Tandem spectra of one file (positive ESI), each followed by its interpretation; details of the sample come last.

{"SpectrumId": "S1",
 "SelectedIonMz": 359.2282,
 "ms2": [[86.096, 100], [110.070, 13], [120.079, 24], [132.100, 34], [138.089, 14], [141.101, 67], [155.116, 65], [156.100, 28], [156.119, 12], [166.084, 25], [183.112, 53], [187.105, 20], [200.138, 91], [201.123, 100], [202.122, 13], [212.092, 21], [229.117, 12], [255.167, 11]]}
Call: [M+H]+ of C16H30N4O5; a weak lead is Asn-Leu-Ile, CCC(C)C(NC(=O)C(CC(C)C)NC(=O)C(N)CC(N)=O)C(=O)O or something close to it. Class: Polypeptides. It comes off at 179 s.
Assigned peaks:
- 86.096 C5H12N+
- 110.070 C5H8N3+
- 141.101 C7H13N2O+
- 155.116 C8H15N2O+
- 156.100 C8H14NO2+
- 166.084 C9H12NO2+ (C7H19N3O3 lost)
- 183.112 C9H15N2O2+ (C7H16N2O3 lost)
- 187.105 C8H15N2O3+ (C8H16N2O2 lost)
- 200.138 C9H18N3O2+ (C7H13NO3 lost)
- 201.123 C9H17N2O3+ (C7H14N2O2 lost)
- 202.122 C13H16NO+ (C3H15N3O4 lost)
- 212.092 C13H12N2O+•
- 229.117 C10H17N2O4+ (C6H14N2O lost)
- 255.167 C13H23N2O3+ (C3H8N2O2 lost)

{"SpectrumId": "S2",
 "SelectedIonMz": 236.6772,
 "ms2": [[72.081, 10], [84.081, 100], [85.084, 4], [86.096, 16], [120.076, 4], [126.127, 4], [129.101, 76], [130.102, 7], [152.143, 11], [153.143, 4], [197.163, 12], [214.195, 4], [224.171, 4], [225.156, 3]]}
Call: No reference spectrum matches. Formula: undetermined. It comes off at 179 s.

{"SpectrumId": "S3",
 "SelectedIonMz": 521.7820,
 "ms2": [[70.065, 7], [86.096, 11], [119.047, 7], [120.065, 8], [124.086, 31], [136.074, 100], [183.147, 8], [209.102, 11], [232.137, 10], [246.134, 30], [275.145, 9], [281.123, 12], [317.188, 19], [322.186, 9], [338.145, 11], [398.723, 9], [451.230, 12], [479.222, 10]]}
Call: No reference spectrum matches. Formula: undetermined. By mass alone: 120.065 C4H10NO3+, 86.096 C5H12N+, 70.065 C4H8N+. It comes off at 188 s.

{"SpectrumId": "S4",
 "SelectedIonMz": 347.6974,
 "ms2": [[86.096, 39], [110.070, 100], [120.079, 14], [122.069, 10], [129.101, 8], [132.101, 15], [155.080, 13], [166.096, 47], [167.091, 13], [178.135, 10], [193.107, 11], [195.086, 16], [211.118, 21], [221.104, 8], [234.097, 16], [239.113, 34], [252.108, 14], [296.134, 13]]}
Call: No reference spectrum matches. Formula: undetermined. By mass alone: 86.096 C5H12N+. It comes off at 181 s.

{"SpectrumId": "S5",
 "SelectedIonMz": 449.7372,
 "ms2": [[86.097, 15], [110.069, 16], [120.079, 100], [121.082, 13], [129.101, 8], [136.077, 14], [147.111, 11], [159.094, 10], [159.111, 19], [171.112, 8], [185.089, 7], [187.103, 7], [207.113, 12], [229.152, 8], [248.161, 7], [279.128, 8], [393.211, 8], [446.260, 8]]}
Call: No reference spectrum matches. Formula: undetermined. By mass alone: 147.111 C6H15N2O2+, 86.097 C5H12N+. It comes off at 181 s.

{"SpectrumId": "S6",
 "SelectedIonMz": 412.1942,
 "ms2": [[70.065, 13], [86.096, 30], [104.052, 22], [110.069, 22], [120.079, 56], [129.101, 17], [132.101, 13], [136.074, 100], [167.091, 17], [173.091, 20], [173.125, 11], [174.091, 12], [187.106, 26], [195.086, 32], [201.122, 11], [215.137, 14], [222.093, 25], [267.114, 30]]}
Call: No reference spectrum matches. Formula: undetermined. By mass alone: 86.096 C5H12N+, 70.065 C4H8N+. It comes off at 171 s.

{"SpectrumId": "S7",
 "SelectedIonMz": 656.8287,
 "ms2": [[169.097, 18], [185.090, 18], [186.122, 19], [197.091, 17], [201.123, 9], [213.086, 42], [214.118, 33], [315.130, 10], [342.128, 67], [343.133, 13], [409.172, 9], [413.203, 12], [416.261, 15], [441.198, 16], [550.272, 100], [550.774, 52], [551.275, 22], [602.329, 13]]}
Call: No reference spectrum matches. Formula: undetermined. It comes off at 178 s.

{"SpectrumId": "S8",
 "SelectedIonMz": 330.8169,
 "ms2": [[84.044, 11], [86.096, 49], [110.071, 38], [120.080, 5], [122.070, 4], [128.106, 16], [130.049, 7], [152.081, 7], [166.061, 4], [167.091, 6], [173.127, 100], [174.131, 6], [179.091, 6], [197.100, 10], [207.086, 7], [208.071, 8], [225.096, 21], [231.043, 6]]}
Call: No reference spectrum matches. Formula: undetermined. By mass alone: 130.049 C5H8NO3+, 86.096 C5H12N+, 84.044 C4H6NO+. It comes off at 178 s.

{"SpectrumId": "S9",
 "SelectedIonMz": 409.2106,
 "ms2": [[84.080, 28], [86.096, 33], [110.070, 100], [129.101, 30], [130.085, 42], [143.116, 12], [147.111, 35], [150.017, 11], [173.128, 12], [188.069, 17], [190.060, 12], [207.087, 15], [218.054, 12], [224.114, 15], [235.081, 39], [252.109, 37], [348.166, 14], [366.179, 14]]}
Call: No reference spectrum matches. Formula: undetermined. By mass alone: 147.111 C6H15N2O2+, 86.096 C5H12N+, 84.080 C5H10N+. It comes off at 175 s.

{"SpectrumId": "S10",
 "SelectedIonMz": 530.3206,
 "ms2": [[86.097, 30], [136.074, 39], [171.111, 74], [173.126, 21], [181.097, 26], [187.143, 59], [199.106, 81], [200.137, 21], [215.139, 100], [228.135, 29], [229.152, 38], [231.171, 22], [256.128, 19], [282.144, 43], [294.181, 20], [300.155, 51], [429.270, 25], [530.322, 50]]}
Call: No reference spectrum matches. Formula: undetermined. By mass alone: 86.097 C5H12N+. It comes off at 186 s.

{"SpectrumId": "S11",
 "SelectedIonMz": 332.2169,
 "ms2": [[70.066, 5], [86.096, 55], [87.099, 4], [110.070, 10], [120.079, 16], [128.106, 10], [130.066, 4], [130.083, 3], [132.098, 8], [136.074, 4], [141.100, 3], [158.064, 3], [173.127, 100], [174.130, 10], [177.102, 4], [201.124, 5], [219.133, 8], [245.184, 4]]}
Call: [M+H]+ of C15H29N3O5; a weak lead is Ser-Ile-Leu, CCC(C)C(NC(=O)C(N)CO)C(=O)NC(CC(C)C)C(=O)O or something close to it. Class: Carboxylic acids and derivatives. It comes off at 181 s.
Chance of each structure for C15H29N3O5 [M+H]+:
- Ser-Ile-Ile, CCC(C)C(NC(=O)C(NC(=O)C(N)CO)C(C)CC)C(=O)O: 0.16
- Ser-Ile-Leu, CCC(C)C(NC(=O)C(N)CO)C(=O)NC(CC(C)C)C(=O)O: 0.10
- Ser-Leu-Leu, CC(C)CC(NC(=O)C(CC(C)C)NC(=O)C(N)CO)C(=O)O: 0.04
- Ser-Leu-Ile, CCC(C)C(NC(=O)C(CC(C)C)NC(=O)C(N)CO)C(=O)O: 0.04
- something else: 0.66
Assigned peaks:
- 70.066 C4H8N+
- 86.096 C5H12N+
- 110.070 C5H8N3+
- 128.106 C7H14NO+
- 173.127 C8H17N2O2+ (C7H13NO3 lost)
- 219.133 C9H19N2O4+ (C6H11NO lost)

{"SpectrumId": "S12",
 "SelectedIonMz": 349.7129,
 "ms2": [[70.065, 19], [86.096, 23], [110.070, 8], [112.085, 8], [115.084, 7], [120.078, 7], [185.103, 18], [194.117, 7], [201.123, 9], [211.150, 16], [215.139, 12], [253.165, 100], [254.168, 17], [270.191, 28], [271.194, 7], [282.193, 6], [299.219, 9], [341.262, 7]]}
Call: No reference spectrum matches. Formula: undetermined. By mass alone: 86.096 C5H12N+, 70.065 C4H8N+. It comes off at 177 s.

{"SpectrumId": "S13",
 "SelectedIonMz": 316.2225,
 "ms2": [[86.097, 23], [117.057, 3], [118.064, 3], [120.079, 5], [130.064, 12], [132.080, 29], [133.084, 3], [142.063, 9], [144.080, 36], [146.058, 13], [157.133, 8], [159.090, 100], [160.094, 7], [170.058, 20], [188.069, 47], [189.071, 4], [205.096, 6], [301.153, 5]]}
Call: C15H30N3O4+; most likely C15H29N3O4 as [M+H]+. No structure assigned. It comes off at 188 s.
Assigned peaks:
- 86.097 C5H12N+
- 130.064 C9H8N+ (C6H22N2O4 lost)
- 132.080 C9H10N+ (C6H20N2O4 lost)
- 142.063 C10H8N+ (C5H22N2O4 lost)
- 144.080 C10H10N+ (C5H20N2O4 lost)
- 146.058 C9H8NO+ (C6H22N2O3 lost)
- 157.133 C8H17N2O+ (C7H13NO3 lost)
- 159.090 C10H11N2+ (C5H19NO4 lost)
- 170.058 C11H8NO+ (C4H22N2O3 lost)

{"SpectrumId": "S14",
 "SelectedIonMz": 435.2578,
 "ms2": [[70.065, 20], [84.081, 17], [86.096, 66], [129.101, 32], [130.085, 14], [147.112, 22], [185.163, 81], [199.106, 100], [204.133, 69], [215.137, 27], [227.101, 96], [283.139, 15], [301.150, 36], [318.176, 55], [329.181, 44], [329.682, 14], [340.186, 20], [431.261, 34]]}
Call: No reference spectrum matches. Formula: undetermined. By mass alone: 86.096 C5H12N+, 84.081 C5H10N+, 70.065 C4H8N+. It comes off at 175 s.

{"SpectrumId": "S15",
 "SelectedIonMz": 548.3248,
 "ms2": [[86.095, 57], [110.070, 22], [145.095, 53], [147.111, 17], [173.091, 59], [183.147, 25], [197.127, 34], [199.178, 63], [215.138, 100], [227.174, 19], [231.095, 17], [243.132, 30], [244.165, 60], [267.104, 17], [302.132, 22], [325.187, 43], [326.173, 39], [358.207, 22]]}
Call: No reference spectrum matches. Formula: undetermined. By mass alone: 147.111 C6H15N2O2+, 145.095 C6H13N2O2+, 86.095 C5H12N+. It comes off at 189 s.

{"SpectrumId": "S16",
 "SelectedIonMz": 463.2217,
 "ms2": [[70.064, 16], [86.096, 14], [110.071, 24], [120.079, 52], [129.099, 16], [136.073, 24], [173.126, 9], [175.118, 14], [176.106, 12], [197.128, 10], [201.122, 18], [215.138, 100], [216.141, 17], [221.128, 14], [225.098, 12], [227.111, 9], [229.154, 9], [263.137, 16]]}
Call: Ion formula probably C22H31N4O7+. This scan alone may not settle the call. It comes off at 173 s.
Assigned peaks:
- 70.064 C4H8N+
- 86.096 C5H12N+
- 110.071 C5H8N3+
- 173.126 C8H17N2O2+
- 175.118 C6H15N4O2+
- 176.106 C11H14NO+
- 197.128 C10H17N2O2+
- 201.122 C9H17N2O3+
- 215.138 C10H19N2O3+
- 221.128 C12H17N2O2+
- 225.098 C11H15NO4+•
- 229.154 C11H21N2O3+
- 263.137 C14H19N2O3+

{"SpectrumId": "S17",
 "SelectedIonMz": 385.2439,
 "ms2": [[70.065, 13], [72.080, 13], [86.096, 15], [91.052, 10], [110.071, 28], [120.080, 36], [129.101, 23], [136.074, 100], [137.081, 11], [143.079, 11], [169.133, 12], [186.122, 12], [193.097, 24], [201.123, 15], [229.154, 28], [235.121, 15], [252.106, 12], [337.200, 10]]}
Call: C18H33N4O5+; most likely C18H32N4O5 as [M+H]+. No structure assigned. It comes off at 180 s.
Assigned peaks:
- 70.065 C4H8N+
- 72.080 C4H10N+
- 86.096 C5H12N+
- 110.071 C5H8N3+
- 129.101 C6H13N2O+
- 169.133 C9H17N2O+
- 186.122 C8H16N3O2+ (C10H17NO3 lost)
- 193.097 C10H13N2O2+ (C8H20N2O3 lost)
- 201.123 C9H17N2O3+ (C9H16N2O2 lost)
- 229.154 C11H21N2O3+ (C7H12N2O2 lost)

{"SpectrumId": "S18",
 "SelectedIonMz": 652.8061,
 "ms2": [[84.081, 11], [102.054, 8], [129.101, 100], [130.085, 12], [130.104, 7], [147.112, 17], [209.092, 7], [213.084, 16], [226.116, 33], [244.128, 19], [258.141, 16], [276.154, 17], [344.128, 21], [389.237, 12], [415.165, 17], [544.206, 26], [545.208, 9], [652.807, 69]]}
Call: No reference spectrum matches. Formula: undetermined. By mass alone: 102.054 C4H8NO2+, 84.081 C5H10N+. It comes off at 172 s.

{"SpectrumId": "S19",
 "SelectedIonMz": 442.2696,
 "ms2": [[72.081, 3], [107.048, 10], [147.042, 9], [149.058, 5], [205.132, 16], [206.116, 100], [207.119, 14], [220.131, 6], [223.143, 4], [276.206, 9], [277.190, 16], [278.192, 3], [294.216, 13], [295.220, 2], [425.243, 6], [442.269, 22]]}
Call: C25H36N3O4+; most likely C25H35N3O4 as [M+H]+. No structure assigned. Class: Phenols. It comes off at 185 s.
Chance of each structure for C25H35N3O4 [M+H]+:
- NCCCCN(CCCNC(=O)CCc1ccc(O)cc1)C(=O)CCc1ccc(O)cc1 (in silico): 0.11
- O=C(CCc1ccc(O)cc1)NCCCCNCCCNC(=O)CCc1ccc(O)cc1 (in silico): 0.05
- something else: 0.84
Assigned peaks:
- 107.048 C7H7O+
- 147.042 C9H7O2+
- 149.058 C9H9O2+
- 205.132 C12H17N2O+
- 206.116 C12H16NO2+
- 220.131 C13H18NO2+
- 223.143 C12H19N2O2+
- 276.206 C16H26N3O+ (C9H10O3 lost)
- 277.190 C16H25N2O2+ (C9H11NO2 lost)
- 294.216 C16H28N3O2+ (C9H8O2 lost)
- 425.243 C25H33N2O4+ (NH3 lost)
- 442.269 precursor

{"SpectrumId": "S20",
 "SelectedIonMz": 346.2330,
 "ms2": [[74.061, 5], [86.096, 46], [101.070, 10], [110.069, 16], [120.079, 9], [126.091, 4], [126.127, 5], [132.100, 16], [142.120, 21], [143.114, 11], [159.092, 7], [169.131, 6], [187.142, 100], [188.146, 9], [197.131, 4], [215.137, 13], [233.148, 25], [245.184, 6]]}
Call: [M+H]+ of C16H31N3O5; a weak lead is Thr-Leu-Ile, CCC(C)C(NC(=O)C(CC(C)C)NC(=O)C(N)C(C)O)C(=O)O or something close to it. Class: Polypeptides. It comes off at 184 s.
Chance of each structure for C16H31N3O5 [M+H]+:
- Thr-Ile-Leu, CCC(C)C(NC(=O)C(N)C(C)O)C(=O)NC(CC(C)C)C(=O)O: 0.10
- Thr-Ile-Ile, CCC(C)C(NC(=O)C(NC(=O)C(N)C(C)O)C(C)CC)C(=O)O: 0.08
- Thr-Leu-Ile, CCC(C)C(NC(=O)C(CC(C)C)NC(=O)C(N)C(C)O)C(=O)O: 0.05
- Thr-Leu-Leu, CC(C)CC(NC(=O)C(CC(C)C)NC(=O)C(N)C(C)O)C(=O)O: 0.04
- something else: 0.73
Assigned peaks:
- 86.096 C5H12N+
- 101.070 C4H9N2O+
- 110.069 C5H8N3+
- 126.091 C7H12NO+
- 126.127 C8H16N+
- 132.100 C6H14NO2+
- 187.142 C9H19N2O2+ (C7H13NO3 lost)
- 215.137 C10H19N2O3+ (C6H13NO2 lost)
- 233.148 C10H21N2O4+ (C6H11NO lost)
- 245.184 C12H25N2O3+ (C4H7NO2 lost)

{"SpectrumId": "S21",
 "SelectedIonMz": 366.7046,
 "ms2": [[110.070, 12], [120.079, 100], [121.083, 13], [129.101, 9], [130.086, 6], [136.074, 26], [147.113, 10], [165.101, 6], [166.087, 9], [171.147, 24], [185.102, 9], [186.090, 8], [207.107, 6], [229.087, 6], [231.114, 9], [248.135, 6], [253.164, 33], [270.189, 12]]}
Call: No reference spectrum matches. Formula: undetermined. By mass alone: 130.086 C6H12NO2+. It comes off at 186 s.

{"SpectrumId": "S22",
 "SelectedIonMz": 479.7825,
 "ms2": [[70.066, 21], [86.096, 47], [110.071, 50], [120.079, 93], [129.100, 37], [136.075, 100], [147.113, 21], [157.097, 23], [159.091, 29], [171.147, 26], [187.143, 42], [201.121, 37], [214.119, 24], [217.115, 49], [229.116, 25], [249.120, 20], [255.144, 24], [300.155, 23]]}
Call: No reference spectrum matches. Formula: undetermined. By mass alone: 86.096 C5H12N+. It comes off at 188 s.

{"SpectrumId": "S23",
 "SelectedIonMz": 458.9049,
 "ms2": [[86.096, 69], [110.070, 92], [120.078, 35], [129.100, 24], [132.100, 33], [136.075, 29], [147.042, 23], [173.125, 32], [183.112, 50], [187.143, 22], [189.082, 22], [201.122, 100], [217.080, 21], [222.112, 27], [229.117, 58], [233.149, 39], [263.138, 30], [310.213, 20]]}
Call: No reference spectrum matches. Formula: undetermined. By mass alone: 86.096 C5H12N+. It comes off at 172 s.

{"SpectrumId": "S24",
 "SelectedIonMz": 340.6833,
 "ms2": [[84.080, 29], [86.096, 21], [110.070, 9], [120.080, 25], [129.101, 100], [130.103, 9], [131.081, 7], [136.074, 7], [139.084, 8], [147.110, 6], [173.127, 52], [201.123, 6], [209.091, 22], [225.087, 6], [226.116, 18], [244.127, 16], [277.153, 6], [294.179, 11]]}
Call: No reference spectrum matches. Formula: undetermined. By mass alone: 86.096 C5H12N+, 84.080 C5H10N+. It comes off at 172 s.

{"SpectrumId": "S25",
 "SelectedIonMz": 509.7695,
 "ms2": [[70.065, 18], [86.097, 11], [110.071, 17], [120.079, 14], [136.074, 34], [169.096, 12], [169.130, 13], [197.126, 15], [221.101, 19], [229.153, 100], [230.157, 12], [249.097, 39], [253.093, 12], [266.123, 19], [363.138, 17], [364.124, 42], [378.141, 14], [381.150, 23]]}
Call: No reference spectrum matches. Formula: undetermined. By mass alone: 86.097 C5H12N+, 70.065 C4H8N+. It comes off at 187 s.

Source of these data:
Species: Mus musculus
MS platform: impact
Method: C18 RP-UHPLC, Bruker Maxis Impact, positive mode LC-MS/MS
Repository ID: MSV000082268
